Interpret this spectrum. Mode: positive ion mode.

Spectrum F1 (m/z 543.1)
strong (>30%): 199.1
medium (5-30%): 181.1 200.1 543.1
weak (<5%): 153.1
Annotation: [M+H]+ of C30H22O10; a weak lead is Chamaejasmin, O=C1c2c(O)cc(O)cc2OC(c2ccc(O)cc2)C1C1C(=O)c2c(O)cc(O)cc2OC1c1ccc(O)cc1 or something close to it.
